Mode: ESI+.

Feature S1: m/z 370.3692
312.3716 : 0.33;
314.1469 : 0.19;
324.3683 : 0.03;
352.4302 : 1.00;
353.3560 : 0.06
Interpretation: Ion formula C23H48NO2+; adduct and structure open. A better scan would help confirm this. Much of the strong signal is not assigned to this ion. Eluted at 30.1 min.

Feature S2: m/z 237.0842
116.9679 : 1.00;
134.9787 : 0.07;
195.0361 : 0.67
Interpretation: Likely calcium adduct ion: CaC8H21O3S+. Confidence 0.93. Eluted at 30.1 min.

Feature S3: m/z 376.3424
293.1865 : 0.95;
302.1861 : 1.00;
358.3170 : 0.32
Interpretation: Ion formula probably C21H46NO4+. A better scan would help confirm this. Eluted at 30.1 min.

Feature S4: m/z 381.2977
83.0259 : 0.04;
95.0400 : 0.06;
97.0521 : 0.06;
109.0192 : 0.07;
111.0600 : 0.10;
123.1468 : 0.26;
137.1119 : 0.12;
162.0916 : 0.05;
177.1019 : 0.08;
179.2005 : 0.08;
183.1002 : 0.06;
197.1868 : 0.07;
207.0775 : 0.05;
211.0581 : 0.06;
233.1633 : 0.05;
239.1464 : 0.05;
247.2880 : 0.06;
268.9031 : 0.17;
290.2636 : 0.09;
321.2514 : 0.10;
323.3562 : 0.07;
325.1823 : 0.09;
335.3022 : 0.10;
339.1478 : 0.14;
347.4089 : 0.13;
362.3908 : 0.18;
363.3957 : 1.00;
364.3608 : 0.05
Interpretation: Ion formula probably C21H42NaO4+. A better scan would help confirm this. Much of the strong signal is not assigned to this ion. Eluted at 30.3 min.

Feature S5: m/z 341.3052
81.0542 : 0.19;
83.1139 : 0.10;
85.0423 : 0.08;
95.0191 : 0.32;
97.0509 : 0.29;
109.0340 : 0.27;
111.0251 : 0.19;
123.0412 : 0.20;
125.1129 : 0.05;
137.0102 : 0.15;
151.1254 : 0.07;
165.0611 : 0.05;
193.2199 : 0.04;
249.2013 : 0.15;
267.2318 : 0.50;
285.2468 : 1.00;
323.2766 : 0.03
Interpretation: Ion formula probably C21H41O3+. Much of the strong signal is not assigned to this ion. Eluted at 30.3 min.

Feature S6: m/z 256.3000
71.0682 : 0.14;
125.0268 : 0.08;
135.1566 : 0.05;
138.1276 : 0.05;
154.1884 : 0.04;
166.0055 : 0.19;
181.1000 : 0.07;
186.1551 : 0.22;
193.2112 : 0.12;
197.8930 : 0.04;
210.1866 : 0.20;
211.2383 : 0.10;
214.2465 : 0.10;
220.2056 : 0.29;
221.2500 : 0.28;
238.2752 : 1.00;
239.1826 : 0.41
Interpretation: Ion formula probably C17H38N+. A better scan would help confirm this. Much of the strong signal is not assigned to this ion. Eluted at 30.5 min.

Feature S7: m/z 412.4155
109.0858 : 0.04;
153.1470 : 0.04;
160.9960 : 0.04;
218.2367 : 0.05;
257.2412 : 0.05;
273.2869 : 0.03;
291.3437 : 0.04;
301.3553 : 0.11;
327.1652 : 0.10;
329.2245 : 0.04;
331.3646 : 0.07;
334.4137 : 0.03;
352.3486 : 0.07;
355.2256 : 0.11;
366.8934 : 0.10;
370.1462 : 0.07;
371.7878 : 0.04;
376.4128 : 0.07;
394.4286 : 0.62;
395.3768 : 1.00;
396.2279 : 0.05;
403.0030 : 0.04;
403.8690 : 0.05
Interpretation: Ion formula probably C26H54NO2+. Much of the strong signal is not assigned to this ion. Eluted at 30.7 min.

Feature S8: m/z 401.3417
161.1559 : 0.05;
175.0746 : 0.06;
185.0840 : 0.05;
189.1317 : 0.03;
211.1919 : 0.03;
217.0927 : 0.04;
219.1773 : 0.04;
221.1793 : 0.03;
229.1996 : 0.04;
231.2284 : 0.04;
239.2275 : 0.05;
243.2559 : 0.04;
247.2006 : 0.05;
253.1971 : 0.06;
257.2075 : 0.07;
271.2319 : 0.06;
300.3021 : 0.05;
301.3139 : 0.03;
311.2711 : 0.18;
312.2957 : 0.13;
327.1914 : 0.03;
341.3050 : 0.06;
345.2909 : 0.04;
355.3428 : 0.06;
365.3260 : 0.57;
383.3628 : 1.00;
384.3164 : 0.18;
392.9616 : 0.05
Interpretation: Ion formula C27H45O2+; adduct and structure open. A better scan would help confirm this. Much of the strong signal is not assigned to this ion. Eluted at 30.8 min.

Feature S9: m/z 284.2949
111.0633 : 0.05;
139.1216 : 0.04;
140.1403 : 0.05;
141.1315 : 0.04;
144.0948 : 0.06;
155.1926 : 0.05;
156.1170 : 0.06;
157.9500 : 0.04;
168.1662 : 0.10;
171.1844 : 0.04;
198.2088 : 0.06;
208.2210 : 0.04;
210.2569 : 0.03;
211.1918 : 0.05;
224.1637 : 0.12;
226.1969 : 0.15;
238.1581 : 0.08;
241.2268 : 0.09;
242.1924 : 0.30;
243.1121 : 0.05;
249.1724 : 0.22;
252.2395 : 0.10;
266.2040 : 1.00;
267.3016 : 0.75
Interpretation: Ion formula probably C18H38NO+. Much of the strong signal is not assigned to this ion. Eluted at 30.9 min.

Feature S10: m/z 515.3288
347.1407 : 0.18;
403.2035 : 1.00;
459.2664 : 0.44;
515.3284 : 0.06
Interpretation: C31H48O4P+; most likely C31H47O4P as [M+H]+. No structure assigned. Confidence 0.85. Eluted at 30.9 min.
Fragment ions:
  347.1407: C19H24O4P+
  403.2035: C23H32O4P+
  459.2664: C27H40O4P+ (C4H8 lost)
  515.3284: C31H48O4P+ (precursor)

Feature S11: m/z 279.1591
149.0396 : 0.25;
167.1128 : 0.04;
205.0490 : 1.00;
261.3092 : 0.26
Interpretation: Ion formula C16H23O4+; adduct and structure open. A better scan would help confirm this. Much of the strong signal is not assigned to this ion. Eluted at 30.9 min.

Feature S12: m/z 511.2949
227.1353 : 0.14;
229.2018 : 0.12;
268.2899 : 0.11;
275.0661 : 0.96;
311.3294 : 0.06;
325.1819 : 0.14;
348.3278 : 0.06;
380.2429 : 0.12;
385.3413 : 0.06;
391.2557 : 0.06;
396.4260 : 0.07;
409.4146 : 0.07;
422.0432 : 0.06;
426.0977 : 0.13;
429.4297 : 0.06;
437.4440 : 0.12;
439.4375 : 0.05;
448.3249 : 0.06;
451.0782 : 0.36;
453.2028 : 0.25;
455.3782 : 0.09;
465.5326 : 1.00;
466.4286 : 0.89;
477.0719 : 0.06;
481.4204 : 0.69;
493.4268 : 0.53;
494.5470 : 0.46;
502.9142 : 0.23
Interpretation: Ion formula probably C29H45NaO4P+. Another ion of the same compound would help confirm this. Much of the strong signal is not assigned to this ion. Eluted at 31.0 min.

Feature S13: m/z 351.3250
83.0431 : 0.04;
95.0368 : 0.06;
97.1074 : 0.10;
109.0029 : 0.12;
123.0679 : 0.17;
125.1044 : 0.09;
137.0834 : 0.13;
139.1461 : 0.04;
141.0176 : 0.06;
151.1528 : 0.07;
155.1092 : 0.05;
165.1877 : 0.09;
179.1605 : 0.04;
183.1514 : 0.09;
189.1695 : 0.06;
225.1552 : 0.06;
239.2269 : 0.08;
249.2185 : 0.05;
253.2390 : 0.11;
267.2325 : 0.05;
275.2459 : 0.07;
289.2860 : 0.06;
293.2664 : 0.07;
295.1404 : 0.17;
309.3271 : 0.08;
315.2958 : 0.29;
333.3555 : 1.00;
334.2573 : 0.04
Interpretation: Ion formula C23H43O2+; adduct and structure open. A better scan would help confirm this. Much of the strong signal is not assigned to this ion. Eluted at 31.0 min.

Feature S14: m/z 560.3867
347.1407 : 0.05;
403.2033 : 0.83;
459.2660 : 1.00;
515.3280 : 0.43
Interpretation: Formula candidates: C33H55NO4P+ (96% of fragment height). Top candidate: [M+H]+ of C33H54NO4P. If C33H55NO4P+: assigned ions: 515.3280 C31H48O4P+, 459.2660 C27H40O4P+, 403.2033 C23H32O4P+, 347.1407 C19H24O4P+. Precursor loses C2H7N to 515.3280. Eluted at 31.1 min.

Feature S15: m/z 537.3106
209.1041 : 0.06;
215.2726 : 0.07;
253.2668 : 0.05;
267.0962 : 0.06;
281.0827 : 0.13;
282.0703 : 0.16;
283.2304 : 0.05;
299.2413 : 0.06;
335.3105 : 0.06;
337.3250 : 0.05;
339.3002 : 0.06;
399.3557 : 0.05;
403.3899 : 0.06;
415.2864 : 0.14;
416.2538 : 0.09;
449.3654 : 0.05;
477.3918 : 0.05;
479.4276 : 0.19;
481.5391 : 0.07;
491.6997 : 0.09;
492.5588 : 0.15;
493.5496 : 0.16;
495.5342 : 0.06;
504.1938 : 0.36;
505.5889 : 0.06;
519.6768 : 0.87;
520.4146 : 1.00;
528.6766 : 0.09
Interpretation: Ion formula probably C31H47NaO4P+. Another ion of the same compound would help confirm this. Much of the strong signal is not assigned to this ion. Eluted at 31.1 min.

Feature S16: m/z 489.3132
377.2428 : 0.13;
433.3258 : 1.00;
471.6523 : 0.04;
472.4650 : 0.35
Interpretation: Ion formula C29H46O4P+; adduct and structure open. A better scan would help confirm this. Eluted at 31.2 min.

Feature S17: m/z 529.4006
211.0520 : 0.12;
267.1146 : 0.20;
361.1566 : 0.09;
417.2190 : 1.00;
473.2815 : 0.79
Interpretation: Ion formula C32H53N2O4+; adduct and structure open. Another ion of the same compound would help confirm this. Much of the strong signal is not assigned to this ion. Eluted at 31.2 min.

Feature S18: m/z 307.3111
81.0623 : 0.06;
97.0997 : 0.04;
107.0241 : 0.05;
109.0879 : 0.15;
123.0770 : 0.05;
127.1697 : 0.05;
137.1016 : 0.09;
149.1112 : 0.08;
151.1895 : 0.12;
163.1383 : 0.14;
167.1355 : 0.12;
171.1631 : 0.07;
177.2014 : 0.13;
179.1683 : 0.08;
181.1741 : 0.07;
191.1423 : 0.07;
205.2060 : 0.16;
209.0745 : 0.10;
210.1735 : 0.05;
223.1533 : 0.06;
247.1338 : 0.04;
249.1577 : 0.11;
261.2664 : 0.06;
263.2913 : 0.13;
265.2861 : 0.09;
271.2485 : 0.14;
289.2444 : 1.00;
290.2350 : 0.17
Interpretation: Ion formula probably C20H39N2+. A better scan would help confirm this. Much of the strong signal is not assigned to this ion. Eluted at 31.3 min.

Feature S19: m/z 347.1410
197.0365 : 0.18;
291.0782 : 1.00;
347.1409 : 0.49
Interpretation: Formula candidates: C19H24O4P+ (100% of fragment height); C20H24ClO3+ (100% of fragment height). Top candidate: [M+H]+ of C19H23O4P. If C19H24O4P+: peaks explained: 291.0782 C15H16O4P+, 197.0365 C9H10O3P+. Precursor loses C4H8 to 291.0782. Eluted at 31.3 min.

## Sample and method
Organism or sample type: Homo sapiens
Acquired on: LTQ Orbitrap Velos
Study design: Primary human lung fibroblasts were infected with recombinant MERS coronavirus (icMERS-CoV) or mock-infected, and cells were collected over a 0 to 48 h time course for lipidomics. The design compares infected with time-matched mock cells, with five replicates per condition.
Time: 0 h
Treatment: icMERS-CoV infection
Material: primary lung fibroblasts
Method: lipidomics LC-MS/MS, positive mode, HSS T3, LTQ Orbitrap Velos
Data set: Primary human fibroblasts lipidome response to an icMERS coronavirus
